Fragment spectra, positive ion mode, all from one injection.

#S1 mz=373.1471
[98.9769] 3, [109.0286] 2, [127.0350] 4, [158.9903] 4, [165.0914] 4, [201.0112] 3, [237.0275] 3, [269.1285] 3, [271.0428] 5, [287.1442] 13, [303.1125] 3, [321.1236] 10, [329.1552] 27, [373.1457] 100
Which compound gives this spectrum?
Likely formula C15H26O9 ([M+Na]+, ion C15H26NaO9+). Eluted at 4.3 min.

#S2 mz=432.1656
[70.0668] 3, [116.0708] 16 "C5H10NO2+", [117.0707] 2, [144.1008] 4 "C7H14NO2+", [175.0379] 3, [203.0339] 4, [215.0355] 5, [218.0213] 2, [231.0286] 100 "C12H7O5+", [232.0316] 12, [233.0439] 17 "C12H9O5+", [234.0485] 2, [299.0895] 9, [432.1653] 17 "C22H26NO8+ (precursor)"
Best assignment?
Tentative composition C22H26NO8+. Eluted at 4.4 min.

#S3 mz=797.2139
[97.0289] 3, [103.0391] 7 "C4H7O3+", [109.0282] 3, [127.0384] 32 "C6H7O3+", [128.0425] 3, [145.0498] 15 "C6H9O4+", [187.0598] 11 "C8H11O5+", [271.0820] 7 "C12H15O7+", [289.0913] 4, [337.1064] 5 "C20H17O5+", [347.0754] 100 "C17H15O8+", [348.0789] 21, [349.0831] 3, [481.2032] 4
What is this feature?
Likely formula C35H40O21 ([M+H]+, ion C35H41O21+). Eluted at 4.4 min.

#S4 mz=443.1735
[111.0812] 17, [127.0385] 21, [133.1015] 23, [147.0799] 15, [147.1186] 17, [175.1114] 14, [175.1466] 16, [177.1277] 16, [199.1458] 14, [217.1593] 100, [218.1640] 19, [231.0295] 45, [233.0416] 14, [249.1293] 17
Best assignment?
Low-mass fragments fit 147.0799 C10H11O+, 133.1015 C10H13+, 127.0385 C6H7O3+. Eluted at 4.5 min.

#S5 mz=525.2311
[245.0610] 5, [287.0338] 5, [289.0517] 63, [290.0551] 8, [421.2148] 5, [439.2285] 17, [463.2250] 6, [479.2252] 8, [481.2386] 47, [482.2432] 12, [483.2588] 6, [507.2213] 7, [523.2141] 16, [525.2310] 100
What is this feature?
Likely formula C24H38O11 ([M+Na]+, ion C24H38NaO11+). Eluted at 4.5 min.

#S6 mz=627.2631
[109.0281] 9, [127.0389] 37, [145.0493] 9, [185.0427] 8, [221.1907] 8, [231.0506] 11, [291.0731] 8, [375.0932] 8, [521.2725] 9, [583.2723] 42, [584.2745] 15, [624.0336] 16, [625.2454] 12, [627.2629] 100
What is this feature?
Neutral losses: CO2 to 583.2723. Low-mass fragments fit 145.0493 C6H9O4+, 127.0389 C6H7O3+, 109.0281 C6H5O2+. Eluted at 4.5 min.

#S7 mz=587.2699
[103.0388] 11 "C4H7O3+", [107.0848] 18 "C8H11+", [109.0283] 29 "C6H5O2+", [121.1016] 39 "C9H13+", [127.0393] 100 "C6H7O3+", [135.1167] 35 "C10H15+", [145.0482] 24, [149.1331] 12 "C11H17+", [177.1632] 57 "C13H21+", [213.0401] 13 "C9H9O6+", [231.0488] 23 "C9H11O7+", [339.2144] 14, [375.0920] 12 "C15H19O11+", [585.2873] 26
Which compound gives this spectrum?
Tentative composition C28H43O13+. Eluted at 4.5 min.

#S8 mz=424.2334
[85.0285] 3, [127.0401] 5, [145.0505] 4, [157.1014] 3, [173.0906] 3, [188.1074] 90 "C12H14NO+", [189.1092] 15, [244.1699] 100 "C16H22NO+", [245.1712] 22, [262.1791] 14 "C16H24NO2+", [350.1583] 4, [406.2220] 28 "C22H32NO6+", [407.2251] 11, [424.2327] 22 "C22H34NO7+ (precursor)"
Identity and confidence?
Tentative composition C22H34NO7+. Eluted at 4.5 min.

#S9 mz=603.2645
[85.0292] 9 "C4H5O2+", [103.0396] 10 "C4H7O3+", [109.0285] 21 "C6H5O2+", [127.0389] 100 "C6H7O3+", [145.0489] 22 "C6H9O4+", [187.0596] 10 "C8H11O5+", [191.1427] 13 "C13H19O+", [209.1538] 9 "C13H21O2+", [213.0392] 20 "C9H9O6+", [231.0496] 29 "C9H11O7+", [273.0607] 12 "C11H13O8+", [291.0704] 13 "C11H15O9+", [357.0821] 8 "C15H17O10+", [375.0919] 17 "C15H19O11+"
What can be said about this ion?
Likely formula C28H42O14 ([M+H]+, ion C28H43O14+). Eluted at 4.6 min.

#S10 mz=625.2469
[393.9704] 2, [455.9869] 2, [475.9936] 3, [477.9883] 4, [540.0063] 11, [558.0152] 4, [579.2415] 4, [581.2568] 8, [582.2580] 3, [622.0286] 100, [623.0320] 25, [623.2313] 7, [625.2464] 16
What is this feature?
Composition C28H42NaO14+; not identified further. This ion alone may not settle the call. Much of the strong signal is not assigned to this ion. Eluted at 4.6 min.

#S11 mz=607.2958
[103.0381] 9 "C4H7O3+", [109.0285] 26 "C6H5O2+", [127.0387] 100 "C6H7O3+", [128.0434] 11, [145.0497] 25 "C6H9O4+", [177.1642] 28 "C13H21+", [187.0603] 10 "C8H11O5+", [195.1741] 15 "C13H23O+", [213.0395] 19 "C9H9O6+", [231.0495] 35 "C9H11O7+", [273.0580] 14, [291.0694] 17, [375.0911] 18 "C15H19O11+", [393.1040] 16
Identity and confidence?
Tentative composition C28H47O14+. Eluted at 4.6 min.

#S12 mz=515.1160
[238.9945] 12, [254.0182] 54 "C12H7NaO5+•", [255.0240] 12, [257.0042] 4, [272.0277] 14, [323.0891] 6 "C17H16NaO5+", [324.0911] 2, [339.0834] 29 "C17H16NaO6+", [340.0869] 5, [383.0745] 10 "C18H16NaO8+", [384.0758] 2, [397.0888] 7 "C19H18NaO8+", [455.0924] 2, [515.1157] 100 "C23H24NaO12+ (precursor)"
Best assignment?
Tentative composition C23H24NaO12+. Eluted at 4.8 min.

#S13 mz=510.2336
[107.0867] 9, [127.0384] 13 "C6H7O3+", [145.0503] 10 "C6H9O4+", [149.1322] 47 "C11H17+", [188.1073] 45 "C12H14NO+", [231.0301] 13, [244.1700] 100 "C16H22NO+", [245.1732] 15, [259.0949] 18, [287.0907] 7 "C16H15O5+", [289.0545] 55 "C11H13O9+", [492.2235] 56 "C25H34NO9+", [493.2295] 17, [510.2315] 26 "C25H36NO10+ (precursor)"
Best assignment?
Tentative composition C25H36NO10+. This ion alone may not settle the call. Eluted at 4.9 min.

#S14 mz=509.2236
[85.0296] 10, [97.0290] 7 "C5H5O2+", [99.0447] 9 "C5H7O2+", [103.0389] 11 "C4H7O3+", [109.0287] 24 "C6H5O2+", [127.0390] 100 "C6H7O3+", [128.0420] 7, [145.0491] 20 "C6H9O4+", [147.0291] 5 "C5H7O5+", [187.0608] 7 "C8H11O5+", [213.0383] 14 "C9H9O6+", [231.0492] 16 "C9H11O7+", [273.0602] 6 "C11H13O8+", [339.0702] 6
What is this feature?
Likely formula C22H36O13 ([M+H]+, ion C22H37O13+). Eluted at 4.9 min.

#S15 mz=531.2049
[185.0414] 11 "C6H10NaO5+", [277.1770] 12 "C15H26NaO3+", [325.1615] 4 "C15H26NaO6+", [343.1724] 7 "C15H28NaO7+", [387.1640] 4 "C18H27O9+", [425.2137] 19 "C20H34NaO8+", [426.2169] 3, [427.1929] 8 "C19H32NaO9+", [445.2074] 11 "C21H33O10+", [469.2078] 8, [487.2149] 70 "C21H36NaO11+", [488.2179] 16, [489.2202] 3, [531.2051] 100 "C22H36NaO13+ (precursor)"
What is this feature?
Likely formula C22H36O13 ([M+Na]+, ion C22H36NaO13+). Eluted at 4.9 min.

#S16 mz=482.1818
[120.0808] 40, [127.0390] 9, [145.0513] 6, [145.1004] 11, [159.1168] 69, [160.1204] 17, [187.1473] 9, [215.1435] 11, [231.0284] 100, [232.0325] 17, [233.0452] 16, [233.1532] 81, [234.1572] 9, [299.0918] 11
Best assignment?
Low-mass fragments fit 159.1168 C12H15+, 127.0390 C6H7O3+, 120.0808 C8H10N+. Often a marker: 120.0808 (phenylalanine immonium); isomers are possible. Eluted at 5.0 min.

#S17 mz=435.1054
[206.0568] 3, [229.0470] 70 "C11H10NaO4+", [230.0508] 9, [235.0431] 4, [244.0497] 38 "C15H9NaO2+•", [245.0529] 3, [246.0429] 3, [247.0574] 11 "C11H12NaO5+", [253.0542] 100, [254.0568] 6, [255.0532] 3, [332.0765] 5, [338.0724] 14, [339.0747] 3
Which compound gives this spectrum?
Composition C22H20NaO8+; not identified further. Eluted at 5.1 min.

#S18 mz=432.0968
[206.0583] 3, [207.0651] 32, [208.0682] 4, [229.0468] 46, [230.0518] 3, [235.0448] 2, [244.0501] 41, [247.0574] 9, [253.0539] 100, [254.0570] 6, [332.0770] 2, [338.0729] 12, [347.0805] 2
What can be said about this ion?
No annotation. Eluted at 5.1 min.

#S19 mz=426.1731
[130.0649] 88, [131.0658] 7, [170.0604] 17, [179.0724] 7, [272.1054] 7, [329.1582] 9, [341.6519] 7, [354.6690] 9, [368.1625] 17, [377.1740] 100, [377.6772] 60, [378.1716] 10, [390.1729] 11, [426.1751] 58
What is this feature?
Low-mass fragments fit 130.0649 C9H8N+. Often a marker: 130.0649 (indole methylene); isomers are possible. Eluted at 5.4 min.

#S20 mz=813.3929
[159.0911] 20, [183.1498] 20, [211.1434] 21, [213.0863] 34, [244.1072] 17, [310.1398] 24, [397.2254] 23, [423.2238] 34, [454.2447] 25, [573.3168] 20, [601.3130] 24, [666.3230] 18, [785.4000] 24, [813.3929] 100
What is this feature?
Low-mass fragments fit 159.0911 C10H11N2+. Often a marker: 159.0911 (tryptophan immonium); isomers are possible. Eluted at 5.4 min.

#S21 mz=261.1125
[103.0558] 10, [131.0486] 100 "C9H7O+", [132.0518] 8, [133.0648] 5 "C9H9O+", [147.0445] 5 "C9H7O2+", [159.0430] 12 "C10H7O2+", [161.0589] 6 "C10H9O2+", [177.0569] 5, [189.0550] 99 "C11H9O3+", [190.0578] 11, [261.1109] 9 "C15H17O4+ (precursor)"
Annotation?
Tentatively Isomeranzin, COc1ccc2ccc(=O)oc2c1CC(=O)C(C)C or a related isomer (C15H16O4, [M+H]+). Eluted at 5.4 min.
Ranked candidates: Meranzin, COc1ccc2ccc(=O)oc2c1CC(O)C(C)(C)O as [M+H-H2O]+ 13% | Isomeranzin, COc1ccc2ccc(=O)oc2c1CC(=O)C(C)C as [M+H]+ 9% | Meranzin, COc1ccc2ccc(=O)oc2c1CC1OC1(C)C as [M+H]+ 8% | other 70%

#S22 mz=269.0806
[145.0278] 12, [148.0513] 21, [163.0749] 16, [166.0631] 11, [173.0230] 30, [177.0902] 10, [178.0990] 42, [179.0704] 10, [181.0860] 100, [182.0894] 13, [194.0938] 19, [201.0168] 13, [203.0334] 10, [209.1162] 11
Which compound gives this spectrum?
Composition C16H13O4+; not identified further. Eluted at 5.4 min.

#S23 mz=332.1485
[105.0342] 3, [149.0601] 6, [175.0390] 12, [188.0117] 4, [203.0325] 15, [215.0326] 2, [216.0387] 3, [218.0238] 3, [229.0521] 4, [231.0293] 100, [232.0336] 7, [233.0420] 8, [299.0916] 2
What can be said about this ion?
Formula candidates: C18H22NO5+, score 0.56. If right, neutral C18H21NO5, [M+H]+. If C18H22NO5+: main product ions: 231.0293 C12H7O5+, 175.0390 C10H7O3+, 149.0601 C9H9O2+. Eluted at 5.4 min.

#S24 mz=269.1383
[147.0822] 9, [148.0507] 20, [151.0749] 14 "C9H11O2+", [153.0528] 10, [163.0753] 25 "C10H11O2+", [166.0641] 9, [168.0793] 9, [173.0250] 16, [177.0914] 9 "C11H13O2+", [178.0978] 43 "C11H14O2+•", [179.0694] 16 "C10H11O3+", [181.0866] 100 "C10H13O3+", [194.0929] 16 "C11H14O3+•", [209.1180] 8 "C12H17O3+"
Identity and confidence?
[M+H]+ of C14H20O5; best candidate, uncertain: 3-(3,4,5-trimethoxyphenyl)propyl acetate, COc1cc(CCCOC(C)=O)cc(OC)c1OC. Eluted at 5.4 min.
Ranked candidates for C14H20O5 [M+H]+: 3-(3,4,5-trimethoxyphenyl)propyl acetate, COc1cc(CCCOC(C)=O)cc(OC)c1OC 59% | CCC(OC(C)=O)c1cc(OC)c(OC)c(OC)c1 3% | other 38%

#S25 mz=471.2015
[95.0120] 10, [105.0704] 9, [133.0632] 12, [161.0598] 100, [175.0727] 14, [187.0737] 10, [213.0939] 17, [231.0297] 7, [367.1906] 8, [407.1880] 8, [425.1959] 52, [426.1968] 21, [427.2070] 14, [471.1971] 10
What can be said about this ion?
Neutral losses: CH2O2 to 425.1959. Formula candidates: C25H26F3N4O2+, score 0.08. Eluted at 5.5 min.

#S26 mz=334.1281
[105.0347] 5, [149.0601] 13 "C9H9O2+", [175.0382] 15 "C10H7O3+", [188.0114] 4, [203.0333] 24 "C11H7O4+", [204.0360] 3, [215.0338] 7 "C12H7O4+", [218.0206] 15 "C11H6O5+•", [229.0488] 3, [230.0206] 4, [231.0283] 100 "C12H7O5+", [232.0330] 16, [233.0427] 35, [234.0479] 5
Annotation?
[M+NH4]+ of C17H16O6; probably Byakangelicol, COc1c2ccoc2c(OCC2OC2(C)C)c2oc(=O)ccc12 or a near isomer. Eluted at 5.7 min.
Ranked candidates for C17H16O6 [M+NH4]+: Byakangelicol, COc1c2ccoc2c(OCC2OC2(C)C)c2oc(=O)ccc12 40% | Isobyakangelicol, COc1c2ccoc2c(OCC(=O)C(C)C)c2oc(=O)ccc12 19% | Apaensin, C=C(C)C(O)COc1c2ccoc2c(OC)c2oc(=O)ccc12 11% | other 30%

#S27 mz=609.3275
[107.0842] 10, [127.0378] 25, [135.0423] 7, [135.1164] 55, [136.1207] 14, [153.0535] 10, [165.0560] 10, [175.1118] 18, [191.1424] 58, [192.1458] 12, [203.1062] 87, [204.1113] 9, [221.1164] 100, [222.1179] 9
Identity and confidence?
Low-mass fragments fit 135.1164 C10H15+. Eluted at 5.9 min.

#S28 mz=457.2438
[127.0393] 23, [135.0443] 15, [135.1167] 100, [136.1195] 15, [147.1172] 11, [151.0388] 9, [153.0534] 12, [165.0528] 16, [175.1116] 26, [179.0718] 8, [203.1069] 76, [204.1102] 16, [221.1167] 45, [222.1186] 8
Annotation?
Low-mass fragments fit 147.1172 C11H15+, 135.1167 C10H15+, 127.0393 C6H7O3+. Eluted at 5.9 min.

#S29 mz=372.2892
[135.1179] 7, [180.1017] 100 "C10H14NO2+", [181.1034] 9, [200.1598] 5, [232.1284] 9, [234.1497] 15, [236.1620] 5, [248.1663] 6, [286.1754] 6, [288.1958] 7 "C18H26NO2+", [302.2117] 15 "C19H28NO2+", [370.2733] 10, [372.2893] 36 "C24H38NO2+ (precursor)"
Identity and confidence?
Tentative composition C24H38NO2+. Eluted at 6.0 min.

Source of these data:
Source given for the study: food metagenome
Mass spectrometer: maXis
Preparation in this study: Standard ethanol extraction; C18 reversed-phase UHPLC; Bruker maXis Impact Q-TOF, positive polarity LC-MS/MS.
Extract: ethanol
Material: lemon peel
Method: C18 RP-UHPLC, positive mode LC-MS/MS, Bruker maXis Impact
Data set: GFOP - Food - Plate2 fruit vegetable
